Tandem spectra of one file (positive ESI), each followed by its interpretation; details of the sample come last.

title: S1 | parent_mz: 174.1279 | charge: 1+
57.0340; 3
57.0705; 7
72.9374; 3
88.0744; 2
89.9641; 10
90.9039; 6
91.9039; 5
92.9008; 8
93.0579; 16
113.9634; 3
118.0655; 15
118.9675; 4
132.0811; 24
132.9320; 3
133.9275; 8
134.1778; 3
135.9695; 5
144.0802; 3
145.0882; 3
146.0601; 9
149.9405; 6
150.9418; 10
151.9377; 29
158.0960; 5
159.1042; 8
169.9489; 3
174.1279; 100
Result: The ion is C12H16N+. tR 0.5 min.

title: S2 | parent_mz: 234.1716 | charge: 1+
57.0705; 25 C4H9+
68.0502; 11 C4H6N+
78.0011; 7
86.8797; 7
88.0219; 11
95.0608; 16 C5H7N2+
98.0962; 6 C6H12N+
120.0559; 7 C6H6N3+
120.0810; 15 C8H10N+
121.0841; 12
137.0824; 63 C6H9N4+ (loss of C6H11N)
161.0824; 100 C8H9N4+ (loss of C4H11N)
178.1091; 33 C8H12N5+ (loss of C4H8)
211.0275; 48
223.2372; 6
227.0225; 88
229.0013; 8
Result: Ion C12H20N5+, likely [M+H]+ of C12H19N5; structure open. tR 0.4 min.

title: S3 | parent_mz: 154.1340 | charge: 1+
55.0549; 2
56.0502; 2
57.0455; 100 C2H5N2+ (loss of C6H11N)
57.0706; 15 C4H9+ (loss of C4H7N3)
70.0658; 41 C4H8N+ (loss of C4H8N2)
71.0610; 2
96.0811; 5 C6H10N+ (loss of C2H6N2)
98.0718; 42 C4H8N3+ (loss of C4H8)
112.0269; 5
113.1077; 14 C6H13N2+ (loss of C2H3N)
137.0712; 3
154.1340; 70 C8H16N3+ (precursor)
Result: Ion C8H16N3+, likely [M+H]+ of C8H15N3; structure open. tR 0.1 min.

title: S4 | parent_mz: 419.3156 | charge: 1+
57.0706; 51 C4H9+
71.0862; 100 C5H11+
74.0612; 3
85.1017; 43 C6H13+
149.0236; 77 C8H5O3+
212.8173; 3
222.1824; 4
222.2028; 5
250.2549; 3
Result: Ion C26H43O4+, likely [M+H]+ of C26H42O4; structure open. Likely class: Benzene and substituted derivatives. tR 0.3 min.
Chance of each structure for C26H42O4 [M+H]+: 0.30 Diisononyl phthalate, CC(C)CCCCCCOC(=O)c1ccccc1C(=O)OCCCCCCC(C)C | 0.05 Bis(3,5,5-trimethylhexyl) phthalate, CC(CCOC(=O)c1ccccc1C(=O)OCCC(C)CC(C)(C)C)CC(C)(C)C | 0.03 bis(2,4-dimethylheptyl) benzene-1,2-dicarboxylate, CCCC(C)CC(C)COC(=O)c1ccccc1C(=O)OCC(C)CC(C)CCC | 0.62 not listed

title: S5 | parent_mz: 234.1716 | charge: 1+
55.0128; 5
57.0706; 28 C4H9+
57.9219; 6
82.1113; 7
88.0220; 9
95.0610; 15 C5H7N2+
121.0841; 14
131.0508; 6
137.0823; 63 C6H9N4+ (loss of C6H11N)
161.0822; 88 C8H9N4+ (loss of C4H11N)
178.1089; 35 C8H12N5+ (loss of C4H8)
179.0924; 10
198.9645; 7
201.9412; 7
211.0274; 51
219.1368; 6
222.0552; 15
227.0222; 100
234.1701; 13 C12H20N5+ (precursor)
Result: Tentative composition C12H20N5+. The call may need more than this one scan. tR 0.1 min.

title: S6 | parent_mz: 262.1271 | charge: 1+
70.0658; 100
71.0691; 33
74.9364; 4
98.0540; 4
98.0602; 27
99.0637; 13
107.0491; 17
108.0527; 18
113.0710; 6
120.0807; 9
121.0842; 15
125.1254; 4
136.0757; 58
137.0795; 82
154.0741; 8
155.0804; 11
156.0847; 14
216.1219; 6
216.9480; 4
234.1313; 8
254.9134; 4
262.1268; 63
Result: [M+H]+ of C14H16N2O3; probably cyclo(tyrosyl-prolyl), O=C1NC(Cc2ccc(O)cc2)C(=O)N2CCCC12 or a near isomer. Likely class: Carboxylic acids and derivatives. The selected precursor is its M+1 isotope peak. tR 0.6 min.

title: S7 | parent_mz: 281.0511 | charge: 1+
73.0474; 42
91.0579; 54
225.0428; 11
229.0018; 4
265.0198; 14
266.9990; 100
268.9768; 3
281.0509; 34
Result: Reads as siloxane background ion. tR 0.4 min.

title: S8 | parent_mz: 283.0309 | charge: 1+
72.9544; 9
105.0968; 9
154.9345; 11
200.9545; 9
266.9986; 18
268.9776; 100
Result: Reads as inorganic or metal-containing ion. A better scan would help confirm this. tR 0.6 min.

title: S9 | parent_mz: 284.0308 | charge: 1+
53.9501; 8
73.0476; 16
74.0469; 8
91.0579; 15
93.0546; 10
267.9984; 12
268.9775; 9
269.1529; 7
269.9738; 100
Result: Reads as inorganic or metal-containing ion. A better scan would help confirm this. tR 0.1 min.

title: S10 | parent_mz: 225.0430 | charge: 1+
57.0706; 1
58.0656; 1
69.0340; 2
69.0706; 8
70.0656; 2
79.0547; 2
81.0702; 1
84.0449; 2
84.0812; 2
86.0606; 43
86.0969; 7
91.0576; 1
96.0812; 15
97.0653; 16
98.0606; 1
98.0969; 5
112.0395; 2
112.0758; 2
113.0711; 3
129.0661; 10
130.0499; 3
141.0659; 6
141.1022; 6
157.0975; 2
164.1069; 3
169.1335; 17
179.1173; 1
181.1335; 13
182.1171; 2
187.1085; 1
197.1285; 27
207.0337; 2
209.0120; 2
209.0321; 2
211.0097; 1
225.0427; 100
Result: Fragments with one fitting formula: 113.0711 C5H9N2O+, 97.0653 C6H9O+, 86.0606 C4H8NO+, 70.0656 C4H8N+. tR 0.4 min.

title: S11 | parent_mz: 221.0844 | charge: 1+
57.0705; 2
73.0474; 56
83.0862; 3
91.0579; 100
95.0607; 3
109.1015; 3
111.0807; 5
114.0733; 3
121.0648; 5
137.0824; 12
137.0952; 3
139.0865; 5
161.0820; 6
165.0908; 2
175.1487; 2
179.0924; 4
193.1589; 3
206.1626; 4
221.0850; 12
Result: Reads as metal adduct ion. tR 0.3 min.

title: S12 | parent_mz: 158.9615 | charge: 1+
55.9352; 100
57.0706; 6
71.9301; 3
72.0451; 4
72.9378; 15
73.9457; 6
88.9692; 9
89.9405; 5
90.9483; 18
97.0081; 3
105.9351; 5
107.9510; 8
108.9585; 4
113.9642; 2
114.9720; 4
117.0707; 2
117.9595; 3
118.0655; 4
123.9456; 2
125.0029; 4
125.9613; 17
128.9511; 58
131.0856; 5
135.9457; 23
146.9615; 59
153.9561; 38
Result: Reads as inorganic or metal-containing ion. tR 0.6 min.

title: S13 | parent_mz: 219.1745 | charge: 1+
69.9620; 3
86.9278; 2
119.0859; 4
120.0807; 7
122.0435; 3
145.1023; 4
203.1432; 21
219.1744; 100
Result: Fragments with one fitting formula: 119.0859 C9H11+. tR 0.3 min.

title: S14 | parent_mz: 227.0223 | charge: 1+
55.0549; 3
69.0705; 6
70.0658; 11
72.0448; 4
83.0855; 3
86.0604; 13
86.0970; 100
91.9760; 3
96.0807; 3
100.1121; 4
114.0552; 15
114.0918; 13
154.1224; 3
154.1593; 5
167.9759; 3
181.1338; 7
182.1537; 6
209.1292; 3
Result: Fragments with one fitting formula: 69.0705 C5H9+. tR 0.4 min.

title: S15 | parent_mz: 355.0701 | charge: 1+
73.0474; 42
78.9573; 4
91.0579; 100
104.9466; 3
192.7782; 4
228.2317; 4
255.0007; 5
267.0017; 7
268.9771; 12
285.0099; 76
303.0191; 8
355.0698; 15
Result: Reads as siloxane background ion. tR 0.2 min.

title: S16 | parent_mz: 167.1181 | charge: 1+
54.0589; 3
55.0552; 5 C4H7+
64.0522; 3
68.0500; 26 C4H6N+ (loss of C5H9NO)
70.0658; 30 C4H8N+ (loss of C5H7NO)
72.0453; 5 C3H6NO+ (loss of C6H9N)
72.0813; 9 C4H10N+ (loss of C5H5NO)
79.0484; 3
79.0546; 6 C6H7+ (loss of C3H8N2O)
81.0702; 5 C6H9+ (loss of C3H6N2O)
82.0657; 14 C5H8N+ (loss of C4H7NO)
84.0448; 5 C4H6NO+ (loss of C5H9N)
84.0562; 4
84.0814; 47 C5H10N+ (loss of C4H5NO)
93.0709; 4 C7H9+ (loss of C2H6N2O)
107.0860; 4 C8H11+ (loss of CH4N2O)
107.1296; 3
111.0670; 8
112.1125; 5 C7H14N+ (loss of C2HNO)
114.0549; 4
121.1009; 3
125.0713; 24 C6H9N2O+ (loss of C3H6)
125.0824; 95
139.0868; 22 C7H11N2O+ (loss of C2H4)
139.1231; 66 C8H15N2+ (loss of CO)
149.1075; 4 C9H13N2+ (loss of H2O)
150.0919; 8 C9H12NO+ (loss of NH3)
167.1179; 100 C9H15N2O+ (precursor)
Result: The ion is C9H15N2O+. tR 0.2 min.

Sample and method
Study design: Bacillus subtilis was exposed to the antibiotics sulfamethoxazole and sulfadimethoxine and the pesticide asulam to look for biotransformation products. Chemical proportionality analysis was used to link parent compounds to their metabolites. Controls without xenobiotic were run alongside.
Run type: blank
Project: ChemProp2-Xenobiotic Metabolism
